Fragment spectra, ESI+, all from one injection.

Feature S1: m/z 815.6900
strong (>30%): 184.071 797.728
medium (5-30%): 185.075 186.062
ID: Tentative composition C47H94N2O6P+. What was isolated is the M+2 isotope of that ion. Observed at 23.2 min.

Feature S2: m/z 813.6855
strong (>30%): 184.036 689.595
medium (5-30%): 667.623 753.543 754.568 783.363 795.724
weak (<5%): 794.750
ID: Tentative composition C47H94N2O6P+. This scan alone may not settle the call. Observed at 22.8 min.

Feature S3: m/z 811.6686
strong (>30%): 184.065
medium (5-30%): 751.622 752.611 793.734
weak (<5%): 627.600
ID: Likely the lipid SM 42:3;O2 (C47H91N2O6P, [M+H]+). This scan alone may not settle the call. Observed at 22.1 min.
Peaks:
- 752.611 C45H85O6P+•
- 751.622 C45H86NO5P+•

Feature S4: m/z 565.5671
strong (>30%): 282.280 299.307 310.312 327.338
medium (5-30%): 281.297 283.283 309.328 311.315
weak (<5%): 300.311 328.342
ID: Likely N-[2-(hexadecanoylamino)ethyl]octadecanamide, CCCCCCCCCCCCCCCCCC(=O)NCCNC(=O)CCCCCCCCCCCCCCC or a close isomer (C36H72N2O2, [M+H]+). Likely class: Fatty Acyls. Observed at 22.8 min.
Peaks:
- 327.338 C20H43N2O+
- 310.312 C20H40NO+
- 309.328 C20H41N2+
- 299.307 C18H39N2O+
- 282.280 C18H36NO+
- 281.297 C18H37N2+
Ranked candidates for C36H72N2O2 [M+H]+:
- 0.73 N-[2-(hexadecanoylamino)ethyl]octadecanamide, CCCCCCCCCCCCCCCCCC(=O)NCCNC(=O)CCCCCCCCCCCCCCC
- 0.27 not listed

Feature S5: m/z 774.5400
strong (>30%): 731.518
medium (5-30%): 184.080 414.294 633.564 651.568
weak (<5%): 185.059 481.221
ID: Tentative composition C43H78NNaO7P+. This scan alone may not settle the call. Observed at 21.8 min.

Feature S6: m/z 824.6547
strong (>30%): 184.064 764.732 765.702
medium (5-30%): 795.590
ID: Tentative composition C48H91NO7P+. This scan alone may not settle the call. Observed at 23.1 min.

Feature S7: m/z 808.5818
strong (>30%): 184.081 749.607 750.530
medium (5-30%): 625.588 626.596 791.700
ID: Tentative composition C44H84NNaO8P+. This scan alone may not settle the call. Observed at 21.1 min.

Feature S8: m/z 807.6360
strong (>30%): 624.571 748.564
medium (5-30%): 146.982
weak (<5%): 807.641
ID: Tentatively the lipid SM 40:2;O2 (C45H89N2O6P, [M+Na]+). Observed at 22.4 min.
Peaks:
- 807.641 C45H89N2NaO6P+ (precursor)
- 748.564 C42H80NNaO6P+ loss of C3H9N
- 146.982 C2H5NaO4P+

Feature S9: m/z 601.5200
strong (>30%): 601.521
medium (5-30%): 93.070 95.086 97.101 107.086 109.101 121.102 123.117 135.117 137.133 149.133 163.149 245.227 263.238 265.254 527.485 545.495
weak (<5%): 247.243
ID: Tentative composition C39H69O4+. Observed at 22.4 min.
Peaks:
- 601.521 C39H69O4+ (precursor)
- 545.495 C36H65O3+ loss of C3H4O
- 527.485 C36H63O2+ loss of C3H6O2
- 265.254 C18H33O+
- 263.238 C18H31O+
- 247.243 C18H31+
- 245.227 C18H29+
- 163.149 C12H19+
- 149.133 C11H17+
- 137.133 C10H17+
- 135.117 C10H15+
- 123.117 C9H15+
- 121.102 C9H13+
- 109.101 C8H13+
- 107.086 C8H11+
- 97.101 C7H13+
- 95.086 C7H11+
- 93.070 C7H9+

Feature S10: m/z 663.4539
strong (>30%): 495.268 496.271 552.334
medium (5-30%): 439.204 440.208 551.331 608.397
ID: Likely Tris(2,4-di-tert-butylphenyl)phosphate, CC(C)(C)c1ccc(OP(=O)(Oc2ccc(C(C)(C)C)cc2C(C)(C)C)Oc2ccc(C(C)(C)C)cc2C(C)(C)C)c(C(C)(C)C)c1 (C42H63O4P, [M+H]+). Observed at 21.1 min.

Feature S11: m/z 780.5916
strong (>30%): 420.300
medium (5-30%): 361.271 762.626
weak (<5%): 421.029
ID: Likely the lipid PE 40:3 (C45H84NO8P, [M+H-H2O]+). This scan alone may not settle the call. Observed at 23.1 min.

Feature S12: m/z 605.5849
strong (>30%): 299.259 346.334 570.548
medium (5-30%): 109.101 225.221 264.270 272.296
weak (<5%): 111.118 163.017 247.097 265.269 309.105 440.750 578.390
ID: Reads as inorganic or metal-containing ion. This scan alone may not settle the call. Observed at 22.7 min.

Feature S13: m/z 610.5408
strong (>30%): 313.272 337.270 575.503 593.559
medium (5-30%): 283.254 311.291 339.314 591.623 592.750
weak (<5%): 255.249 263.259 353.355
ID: C37H72NO5+; most likely C37H68O5 as [M+NH4]+. No structure assigned. Observed at 22.3 min.

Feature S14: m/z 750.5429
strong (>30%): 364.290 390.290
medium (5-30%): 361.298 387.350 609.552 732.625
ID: Ion formula C43H77NO7P+; adduct and structure open. Likely class: Glycerophospholipids. This scan alone may not settle the call. Observed at 20.2 min.
Peaks:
- 387.350 C26H45NO+•
- 361.298 C23H39NO2+•

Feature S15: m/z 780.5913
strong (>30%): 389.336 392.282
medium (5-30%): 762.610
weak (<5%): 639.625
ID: Ion formula C45H83NO7P+; adduct and structure open. Likely class: Glycerophospholipids. This scan alone may not settle the call. Observed at 22.8 min.
Peaks:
- 392.282 C23H38NO4+

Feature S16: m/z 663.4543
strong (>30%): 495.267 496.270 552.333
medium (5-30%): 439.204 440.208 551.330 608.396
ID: Likely Tris(2,4-di-tert-butylphenyl)phosphate, CC(C)(C)c1ccc(OP(=O)(Oc2ccc(C(C)(C)C)cc2C(C)(C)C)Oc2ccc(C(C)(C)C)cc2C(C)(C)C)c(C(C)(C)C)c1 (C42H63O4P, [M+H]+). Observed at 21.2 min.

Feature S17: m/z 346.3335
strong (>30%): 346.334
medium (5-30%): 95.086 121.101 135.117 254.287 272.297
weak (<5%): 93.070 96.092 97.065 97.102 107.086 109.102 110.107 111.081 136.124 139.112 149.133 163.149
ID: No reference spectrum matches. Candidate ion formulas, none certain: C20H44NO3+ (70% of fragment height). Small ions: 139.112 C9H15O+, 135.117 C10H15+, 121.101 C9H13+, 111.081 C7H11O+, 109.102 C8H13+, 107.086 C8H11+, 97.102 C7H13+, 95.086 C7H11+, 93.070 C7H9+. Observed at 22.7 min.

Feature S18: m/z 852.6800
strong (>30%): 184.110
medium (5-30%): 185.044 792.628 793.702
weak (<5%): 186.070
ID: Likely the lipid PC O-42:4 (C50H94NO7P, [M+H]+). This scan alone may not settle the call. Observed at 22.9 min.
Peaks:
- 792.628 C47H87NO6P+ loss of C3H8O
- 184.110 C6H19NO3P+

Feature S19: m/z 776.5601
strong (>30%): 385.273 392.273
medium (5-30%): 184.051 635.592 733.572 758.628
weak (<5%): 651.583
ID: Tentative composition C45H79NO7P+. This scan alone may not settle the call. Observed at 21.6 min.

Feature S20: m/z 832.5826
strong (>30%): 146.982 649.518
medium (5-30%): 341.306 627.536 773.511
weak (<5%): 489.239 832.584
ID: Tentatively the lipid PC 38:4 (C46H84NO8P, [M+Na]+). Observed at 20.6 min.
Peaks:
- 832.584 C46H84NNaO8P+ (precursor)
- 773.511 C43H75NaO8P+ loss of C3H9N
- 489.239 C25H39NaO6P+
- 341.306 C21H41O3+
- 146.982 C2H5NaO4P+

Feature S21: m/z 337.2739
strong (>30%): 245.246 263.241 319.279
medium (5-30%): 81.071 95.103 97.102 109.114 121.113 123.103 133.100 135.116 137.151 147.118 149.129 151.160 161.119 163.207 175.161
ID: Tentative composition C21H37O3+. Some main peaks are unassigned, so the spectrum may be mixed. Observed at 22.4 min.

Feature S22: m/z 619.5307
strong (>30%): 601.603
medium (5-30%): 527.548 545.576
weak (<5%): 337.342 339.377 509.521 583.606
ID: Reads as inorganic or metal-containing ion. Observed at 22.5 min.

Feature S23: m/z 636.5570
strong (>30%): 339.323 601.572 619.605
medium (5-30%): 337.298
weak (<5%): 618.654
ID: Reads as inorganic or metal-containing ion. Observed at 22.6 min.

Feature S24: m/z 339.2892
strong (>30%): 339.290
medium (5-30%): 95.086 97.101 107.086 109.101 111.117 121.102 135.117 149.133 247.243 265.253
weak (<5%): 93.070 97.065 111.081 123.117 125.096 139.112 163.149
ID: C21H39O3+; most likely C21H40O4 as [M+H-H2O]+. No structure assigned. Observed at 23.3 min.
Peaks:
- 339.290 C21H39O3+ (precursor)
- 265.253 C18H33O+ loss of C3H6O2
- 247.243 C18H31+ loss of C3H8O3
- 163.149 C12H19+
- 149.133 C11H17+
- 139.112 C9H15O+
- 135.117 C10H15+
- 125.096 C8H13O+
- 123.117 C9H15+
- 121.102 C9H13+
- 111.117 C8H15+
- 111.081 C7H11O+
- 109.101 C8H13+
- 107.086 C8H11+
- 97.101 C7H13+
- 97.065 C6H9O+
- 95.086 C7H11+
- 93.070 C7H9+

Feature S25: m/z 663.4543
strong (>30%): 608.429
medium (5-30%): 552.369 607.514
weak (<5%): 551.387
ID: Ion formula C42H64O4P+; adduct and structure open. This scan alone may not settle the call. Some main peaks are unassigned, so the spectrum may be mixed. Observed at 21.2 min.

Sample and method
Mass spectrometer: LTQ Velos ETD
Study design: Plasma lipidomics (LC-MS/MS) and metabolomics of patients with undiagnosed diseases and their family members, compared with a reference population of healthy individuals. Runs include blanks and NIST plasma and pooled QC samples across batches.
Sample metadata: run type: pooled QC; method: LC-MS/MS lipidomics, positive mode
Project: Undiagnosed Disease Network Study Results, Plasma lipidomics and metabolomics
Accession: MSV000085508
